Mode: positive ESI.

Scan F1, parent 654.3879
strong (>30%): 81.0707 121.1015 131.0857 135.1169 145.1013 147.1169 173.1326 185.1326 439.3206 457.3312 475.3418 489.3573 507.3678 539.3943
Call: Fragments with one fitting formula: 173.1326 C13H17+, 147.1169 C11H15+, 145.1013 C11H13+, 135.1169 C10H15+, 131.0857 C10H11+, 121.1015 C9H13+. No formula scored well. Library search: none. RT = 7.9 min

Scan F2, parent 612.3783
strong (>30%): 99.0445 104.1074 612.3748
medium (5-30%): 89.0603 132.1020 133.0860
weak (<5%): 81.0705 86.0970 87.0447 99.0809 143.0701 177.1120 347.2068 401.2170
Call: Fragments with one fitting formula: 133.0860 C6H13O3+, 132.1020 C6H14NO2+, 104.1074 C5H14NO+, 99.0445 C5H7O2+, 89.0603 C4H9O2+. No formula scored well. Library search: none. RT = 8.2 min

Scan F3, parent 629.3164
strong (>30%): 85.0290 [C4H5O2+] 91.0395 [C3H7O3+] 93.0704 [C7H9+] 97.0289 [C5H5O2+] 127.0392 [C6H7O3+] 305.2108
medium (5-30%): 79.0549 [C6H7+] 81.0705 [C6H9+] 91.0547 [C7H7+] 105.0703 [C8H9+] 119.0857 [C9H11+] 133.1013 [C10H13+] 147.1169 [C11H15+] 213.1637 [C16H21+]
Call: Ion formula probably C31H49O13+. RT = 8.4 min

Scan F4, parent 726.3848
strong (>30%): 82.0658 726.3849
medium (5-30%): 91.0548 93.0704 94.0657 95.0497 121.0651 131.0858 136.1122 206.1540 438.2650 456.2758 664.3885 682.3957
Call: Losses from the precursor: CO2 to 682.3957. Tentative formulas, best first: C40H56NO11+ (96% of fragment height). The first would be C40H55NO11 as [M+H]+. Under C40H56NO11+: peaks explained: 682.3957 C39H56NO9+, 456.2758 C27H38NO5+, 438.2650 C27H36NO4+, 206.1540 C13H20NO+, 136.1122 C9H14N+, 131.0858 C10H11+, 121.0651 C8H9O+, 95.0497 C6H7O+, 94.0657 C6H8N+, 93.0704 C7H9+, 91.0548 C7H7+, 82.0658 C5H8N+. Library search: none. RT = 8.4 min

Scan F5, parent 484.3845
strong (>30%): 83.0862 [C6H11+] 89.0603 [C4H9O2+] 97.1017 [C7H13+]
medium (5-30%): 81.0706 [C6H9+] 95.0861 [C7H11+] 109.1015 [C8H13+] 131.0705 [C6H11O3+] 133.0861 [C6H13O3+] 145.0861 [C7H13O3+] 151.0967 [C6H15O4+] 195.1227 [C8H19O5+] 227.2010 [C14H27O2+] 333.2636 449.3474 [C24H49O7+]
Call: Likely formula C24H50O8 ([M+NH4]+, ion C24H54NO8+). RT = 8.6 min.
Possible structures for C24H50O8 [M+NH4]+ (probability): OCCCCCCCCCCCCOCCOCCOCCOCCOCCOCCO (37%); CCCCCCCCCCC(O)COCCOCCOCCOCCOCCOCCO (4%); not listed (59%)

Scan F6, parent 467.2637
strong (>30%): 79.0549 [C6H7+] 81.0705 [C6H9+] 85.0290 [C4H5O2+] 91.0395 [C3H7O3+] 91.0547 [C7H7+] 93.0704 [C7H9+] 95.0860 [C7H11+] 97.0289 [C5H5O2+] 105.0703 [C8H9+] 119.0858 [C9H11+] 121.1015 [C9H13+] 133.1012 [C10H13+] 147.1168 [C11H15+] 305.2111 [C19H29O3+]
Call: Likely the lipid MGMG 16:4 (C25H40O9, [M+H-H2O]+). RT = 8.6 min

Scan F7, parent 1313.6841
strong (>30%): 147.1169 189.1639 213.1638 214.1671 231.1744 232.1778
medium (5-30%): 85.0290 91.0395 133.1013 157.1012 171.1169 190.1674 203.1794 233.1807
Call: Fragments with one fitting formula: 171.1169 C13H15+, 157.1012 C12H13+, 147.1169 C11H15+, 133.1013 C10H13+, 91.0395 C3H7O3+, 85.0290 C4H5O2+. No formula scored well. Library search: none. RT = 8.6 min

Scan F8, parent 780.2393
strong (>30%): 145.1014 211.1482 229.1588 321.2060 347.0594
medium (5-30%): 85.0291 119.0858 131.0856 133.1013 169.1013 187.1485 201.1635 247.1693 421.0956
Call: Fragments with one fitting formula: 169.1013 C13H13+, 145.1014 C11H13+, 133.1013 C10H13+, 131.0856 C10H11+, 119.0858 C9H11+, 85.0291 C4H5O2+. No formula scored well. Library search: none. RT = 9.0 min

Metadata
Source given for the study: environmental samples
Instrument: Q Exactive
Preparation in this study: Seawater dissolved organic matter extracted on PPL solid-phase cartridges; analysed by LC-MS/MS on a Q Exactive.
Setting: coastal survey (SMART)
Extract: PPL solid phase extraction
Material: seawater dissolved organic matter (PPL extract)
Study: Hawaii SMART and MBHUI coastal survey by LC-MS/MS
